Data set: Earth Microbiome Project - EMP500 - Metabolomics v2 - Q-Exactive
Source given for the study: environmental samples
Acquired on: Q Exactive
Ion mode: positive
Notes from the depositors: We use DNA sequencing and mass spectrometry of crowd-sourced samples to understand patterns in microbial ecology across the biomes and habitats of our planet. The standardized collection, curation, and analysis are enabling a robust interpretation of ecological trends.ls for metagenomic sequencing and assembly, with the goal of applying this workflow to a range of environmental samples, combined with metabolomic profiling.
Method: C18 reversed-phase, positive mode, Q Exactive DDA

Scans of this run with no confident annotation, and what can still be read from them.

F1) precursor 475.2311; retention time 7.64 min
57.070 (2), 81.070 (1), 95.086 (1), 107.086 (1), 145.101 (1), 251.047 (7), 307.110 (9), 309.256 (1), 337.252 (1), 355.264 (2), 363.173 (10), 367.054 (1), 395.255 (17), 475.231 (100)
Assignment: By mass alone: 145.101 C11H13+, 107.086 C8H11+, 95.086 C7H11+, 81.070 C6H9+, 57.070 C4H9+.

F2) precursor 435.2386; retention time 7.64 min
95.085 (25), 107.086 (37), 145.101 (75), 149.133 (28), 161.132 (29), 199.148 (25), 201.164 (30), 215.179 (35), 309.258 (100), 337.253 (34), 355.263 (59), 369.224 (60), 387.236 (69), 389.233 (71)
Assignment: Formula candidates: C24H35O7+ (78% of fragment height). Top candidate: [M+H]+ of C24H34O7. Under C24H35O7+: assigned ions: 389.233 C23H33O5+, 215.179 C16H23+, 145.101 C11H13+, 107.086 C8H11+. Losses from the precursor: CH2O2 to 389.233.

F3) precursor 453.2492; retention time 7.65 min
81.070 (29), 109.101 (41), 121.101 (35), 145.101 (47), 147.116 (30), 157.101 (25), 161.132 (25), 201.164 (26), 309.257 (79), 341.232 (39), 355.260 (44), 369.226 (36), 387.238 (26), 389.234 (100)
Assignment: Losses from the precursor: CH2O2 + H2O to 389.234. By mass alone: 145.101 C11H13+, 109.101 C8H13+, 81.070 C6H9+.

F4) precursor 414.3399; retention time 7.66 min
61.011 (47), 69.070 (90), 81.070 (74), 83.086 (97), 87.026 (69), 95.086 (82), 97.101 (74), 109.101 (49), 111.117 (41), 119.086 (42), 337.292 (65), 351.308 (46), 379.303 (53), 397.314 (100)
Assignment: Formula candidates: C24H48NO2S+ (100% of fragment height). Top candidate: [M+H]+ of C24H47NO2S. Under C24H48NO2S+: fragments: 397.314 C24H45O2S+, 83.086 C6H11+, 69.070 C5H9+. Losses from the precursor: NH3 to 397.314, H2O + NH3 to 379.303.

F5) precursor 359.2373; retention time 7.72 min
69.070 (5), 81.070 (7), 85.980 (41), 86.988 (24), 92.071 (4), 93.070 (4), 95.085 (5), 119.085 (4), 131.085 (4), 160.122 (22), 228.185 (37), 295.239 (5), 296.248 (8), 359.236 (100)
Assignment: By mass alone: 131.085 C10H11+, 119.085 C9H11+, 95.085 C7H11+, 93.070 C7H9+, 92.071 C3H10NO2+, 81.070 C6H9+, 69.070 C5H9+.

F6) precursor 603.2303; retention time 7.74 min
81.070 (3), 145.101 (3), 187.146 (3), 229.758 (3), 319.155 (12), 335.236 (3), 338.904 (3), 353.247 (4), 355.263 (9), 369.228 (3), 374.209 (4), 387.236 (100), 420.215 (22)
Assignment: Formula candidates: C28H35N4O11+ (86% of fragment height).

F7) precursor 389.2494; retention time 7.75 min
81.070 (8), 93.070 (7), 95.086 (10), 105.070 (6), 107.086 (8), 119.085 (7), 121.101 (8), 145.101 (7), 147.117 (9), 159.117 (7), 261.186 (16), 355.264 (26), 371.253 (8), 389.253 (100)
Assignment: By mass alone: 159.117 C12H15+, 147.117 C11H15+, 145.101 C11H13+, 119.085 C9H11+, 107.086 C8H11+, 95.086 C7H11+, 93.070 C7H9+, 81.070 C6H9+.

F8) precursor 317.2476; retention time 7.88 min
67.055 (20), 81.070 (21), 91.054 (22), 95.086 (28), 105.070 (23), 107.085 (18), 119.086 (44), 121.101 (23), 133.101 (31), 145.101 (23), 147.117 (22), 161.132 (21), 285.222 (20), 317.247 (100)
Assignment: Peaks explained: 147.117 C11H15+, 145.101 C11H13+, 133.101 C10H13+, 119.086 C9H11+, 105.070 C8H9+, 95.086 C7H11+. A weak lead: FA 20:5 methyl ester, C21H32O2, [M+H]+.
